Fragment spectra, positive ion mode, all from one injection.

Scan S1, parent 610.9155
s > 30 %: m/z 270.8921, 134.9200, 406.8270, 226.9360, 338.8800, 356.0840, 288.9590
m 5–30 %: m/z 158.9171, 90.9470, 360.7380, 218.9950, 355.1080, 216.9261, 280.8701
Reads as inorganic or metal-containing ion. It comes off at 411 s.

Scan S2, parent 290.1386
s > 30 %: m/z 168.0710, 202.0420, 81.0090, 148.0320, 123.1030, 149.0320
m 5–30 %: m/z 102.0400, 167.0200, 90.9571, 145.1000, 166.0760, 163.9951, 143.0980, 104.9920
Best ion formula, uncertain: C16H20NO4+. Much of the strong signal is not assigned to this ion. It comes off at 411 s.

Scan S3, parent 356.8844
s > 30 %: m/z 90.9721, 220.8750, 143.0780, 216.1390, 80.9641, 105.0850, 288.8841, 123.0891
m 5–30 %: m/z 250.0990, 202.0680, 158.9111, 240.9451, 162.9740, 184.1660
No confident formula. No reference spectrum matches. It comes off at 411 s.

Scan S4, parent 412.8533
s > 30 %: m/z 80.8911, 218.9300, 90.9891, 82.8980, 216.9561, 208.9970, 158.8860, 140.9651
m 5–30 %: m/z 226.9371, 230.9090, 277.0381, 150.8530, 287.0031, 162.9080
Reads as inorganic or metal-containing ion. It comes off at 412 s.

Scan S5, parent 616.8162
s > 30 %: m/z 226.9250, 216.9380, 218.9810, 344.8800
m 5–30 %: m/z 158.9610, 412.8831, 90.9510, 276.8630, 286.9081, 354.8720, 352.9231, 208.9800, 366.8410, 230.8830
Reads as inorganic or metal-containing ion. It comes off at 410 s.

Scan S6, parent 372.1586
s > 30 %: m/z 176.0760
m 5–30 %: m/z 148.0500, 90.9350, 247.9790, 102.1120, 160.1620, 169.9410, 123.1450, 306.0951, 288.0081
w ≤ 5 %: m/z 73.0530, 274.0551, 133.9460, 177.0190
The ion is C19H23ClN5O+. Much of the strong signal is not assigned to this ion. It comes off at 413 s.

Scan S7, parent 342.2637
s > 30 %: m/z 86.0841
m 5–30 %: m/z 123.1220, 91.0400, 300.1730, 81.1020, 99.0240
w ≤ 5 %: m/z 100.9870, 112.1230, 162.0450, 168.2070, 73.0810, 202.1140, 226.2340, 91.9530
Best ion formula, uncertain: C19H36NO4+. A better scan would help confirm this. Much of the strong signal is not assigned to this ion. It comes off at 412 s.

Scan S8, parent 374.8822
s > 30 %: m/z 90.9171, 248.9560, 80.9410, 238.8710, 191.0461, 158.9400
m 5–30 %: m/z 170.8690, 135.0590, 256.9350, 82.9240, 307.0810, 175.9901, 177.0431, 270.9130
Reads as inorganic or metal-containing ion. It comes off at 413 s.

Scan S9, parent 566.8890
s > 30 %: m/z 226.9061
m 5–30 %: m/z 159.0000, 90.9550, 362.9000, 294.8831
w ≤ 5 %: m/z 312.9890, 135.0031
Reads as inorganic or metal-containing ion. It comes off at 412 s.

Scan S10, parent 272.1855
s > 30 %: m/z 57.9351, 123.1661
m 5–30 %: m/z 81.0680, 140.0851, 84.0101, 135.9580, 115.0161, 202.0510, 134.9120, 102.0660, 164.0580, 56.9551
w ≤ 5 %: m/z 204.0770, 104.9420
The ion is C14H26NO4+. A better scan would help confirm this. Much of the strong signal is not assigned to this ion. It comes off at 412 s.

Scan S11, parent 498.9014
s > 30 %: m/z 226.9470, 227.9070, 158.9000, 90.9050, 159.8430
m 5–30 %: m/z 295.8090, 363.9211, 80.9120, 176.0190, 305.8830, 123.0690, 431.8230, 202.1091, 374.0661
Reads as inorganic or metal-containing ion. It comes off at 413 s.

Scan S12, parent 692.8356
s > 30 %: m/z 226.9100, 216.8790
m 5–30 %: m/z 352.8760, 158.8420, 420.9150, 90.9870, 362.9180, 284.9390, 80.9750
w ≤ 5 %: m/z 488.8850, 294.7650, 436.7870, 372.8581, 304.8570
Reads as inorganic or metal-containing ion. It comes off at 410 s.

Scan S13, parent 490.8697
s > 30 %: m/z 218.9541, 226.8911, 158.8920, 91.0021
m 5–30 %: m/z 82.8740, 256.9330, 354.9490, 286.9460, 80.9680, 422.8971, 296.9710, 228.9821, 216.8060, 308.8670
Reads as inorganic or metal-containing ion. It comes off at 410 s.

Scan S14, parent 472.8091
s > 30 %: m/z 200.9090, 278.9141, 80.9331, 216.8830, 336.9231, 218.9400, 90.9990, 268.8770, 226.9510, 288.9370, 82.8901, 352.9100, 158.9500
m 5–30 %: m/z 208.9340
Reads as inorganic or metal-containing ion. It comes off at 413 s.

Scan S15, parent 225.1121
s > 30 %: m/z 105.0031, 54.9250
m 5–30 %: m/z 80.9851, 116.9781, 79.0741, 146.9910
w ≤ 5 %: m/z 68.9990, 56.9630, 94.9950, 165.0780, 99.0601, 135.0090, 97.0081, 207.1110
The ion is C12H17O4+. A better scan would help confirm this. Much of the strong signal is not assigned to this ion. It comes off at 412 s.

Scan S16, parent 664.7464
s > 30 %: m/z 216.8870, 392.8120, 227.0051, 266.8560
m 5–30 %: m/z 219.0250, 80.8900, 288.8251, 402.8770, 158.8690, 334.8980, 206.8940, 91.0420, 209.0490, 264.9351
Reads as inorganic or metal-containing ion. It comes off at 413 s.

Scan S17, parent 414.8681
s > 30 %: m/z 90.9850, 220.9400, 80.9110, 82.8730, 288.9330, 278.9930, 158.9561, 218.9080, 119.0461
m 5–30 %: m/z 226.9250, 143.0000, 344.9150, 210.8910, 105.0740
Reads as inorganic or metal-containing ion. It comes off at 413 s.

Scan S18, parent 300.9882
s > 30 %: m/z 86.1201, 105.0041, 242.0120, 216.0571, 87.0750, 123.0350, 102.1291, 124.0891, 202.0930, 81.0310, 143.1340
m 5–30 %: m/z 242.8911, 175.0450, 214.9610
No confident formula. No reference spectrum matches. It comes off at 413 s.

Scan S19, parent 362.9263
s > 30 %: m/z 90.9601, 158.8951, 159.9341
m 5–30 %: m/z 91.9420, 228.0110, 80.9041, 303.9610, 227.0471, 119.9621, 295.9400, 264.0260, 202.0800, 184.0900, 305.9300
Reads as inorganic or metal-containing ion. It comes off at 413 s.

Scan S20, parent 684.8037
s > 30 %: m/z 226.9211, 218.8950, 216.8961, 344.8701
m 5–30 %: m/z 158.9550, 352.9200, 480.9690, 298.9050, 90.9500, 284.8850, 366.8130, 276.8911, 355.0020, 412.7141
Reads as inorganic or metal-containing ion. It comes off at 410 s.

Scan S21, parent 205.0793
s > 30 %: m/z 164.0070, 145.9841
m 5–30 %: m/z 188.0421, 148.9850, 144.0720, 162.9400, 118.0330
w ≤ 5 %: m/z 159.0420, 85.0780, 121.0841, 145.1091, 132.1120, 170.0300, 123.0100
Best ion formula, uncertain: C11H13N2S+. A better scan would help confirm this. Much of the strong signal is not assigned to this ion. It comes off at 412 s.

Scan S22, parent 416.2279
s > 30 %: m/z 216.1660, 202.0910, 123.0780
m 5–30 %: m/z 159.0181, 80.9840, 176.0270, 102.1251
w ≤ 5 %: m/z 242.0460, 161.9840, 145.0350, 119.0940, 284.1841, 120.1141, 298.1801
The ion is C20H34NO8+. A better scan would help confirm this. Much of the strong signal is not assigned to this ion. It comes off at 410 s.

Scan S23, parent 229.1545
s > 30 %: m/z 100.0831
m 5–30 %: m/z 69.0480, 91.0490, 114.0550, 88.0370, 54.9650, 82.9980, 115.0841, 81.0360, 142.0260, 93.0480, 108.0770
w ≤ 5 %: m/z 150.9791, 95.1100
Best ion formula, uncertain: C11H21N2O3+. A better scan would help confirm this. It comes off at 413 s.

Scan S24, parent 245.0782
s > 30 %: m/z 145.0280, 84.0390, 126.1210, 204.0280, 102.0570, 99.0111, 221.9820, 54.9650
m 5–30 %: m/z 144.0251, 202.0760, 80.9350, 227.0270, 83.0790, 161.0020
Best ion formula, uncertain: C12H14NaO4+. It comes off at 410 s.

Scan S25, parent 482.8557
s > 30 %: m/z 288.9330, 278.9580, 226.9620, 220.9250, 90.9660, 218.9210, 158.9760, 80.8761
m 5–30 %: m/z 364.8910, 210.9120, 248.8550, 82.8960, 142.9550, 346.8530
Reads as inorganic or metal-containing ion. It comes off at 413 s.

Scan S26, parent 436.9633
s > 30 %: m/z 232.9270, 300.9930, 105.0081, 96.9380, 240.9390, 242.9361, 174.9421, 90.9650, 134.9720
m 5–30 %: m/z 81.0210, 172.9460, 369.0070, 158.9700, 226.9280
Reads as inorganic or metal-containing ion. It comes off at 413 s.

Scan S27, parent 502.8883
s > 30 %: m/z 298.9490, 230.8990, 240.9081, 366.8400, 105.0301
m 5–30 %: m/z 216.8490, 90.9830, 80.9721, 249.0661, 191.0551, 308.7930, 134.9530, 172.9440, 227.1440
Reads as inorganic or metal-containing ion. It comes off at 410 s.

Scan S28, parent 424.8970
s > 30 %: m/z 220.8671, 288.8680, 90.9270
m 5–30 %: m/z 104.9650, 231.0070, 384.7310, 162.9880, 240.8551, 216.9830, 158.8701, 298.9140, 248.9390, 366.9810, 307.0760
Reads as inorganic or metal-containing ion. It comes off at 410 s.

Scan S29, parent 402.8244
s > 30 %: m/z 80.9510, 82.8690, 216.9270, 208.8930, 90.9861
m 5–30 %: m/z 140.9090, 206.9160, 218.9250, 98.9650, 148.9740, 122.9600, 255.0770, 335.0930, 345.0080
Reads as inorganic or metal-containing ion. It comes off at 412 s.

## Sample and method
Organism: Homo sapiens
Instrument: Orbitrap Eclipse
Study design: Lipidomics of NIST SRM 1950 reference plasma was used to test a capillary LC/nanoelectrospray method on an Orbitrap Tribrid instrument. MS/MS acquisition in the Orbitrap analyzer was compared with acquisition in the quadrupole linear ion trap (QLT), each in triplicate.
Method: MS/MS in quadrupole linear ion trap
Material: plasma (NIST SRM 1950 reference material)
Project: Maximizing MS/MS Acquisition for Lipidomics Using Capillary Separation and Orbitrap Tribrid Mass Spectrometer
Tags: lipidomics, nanoLC, tribrid instrument
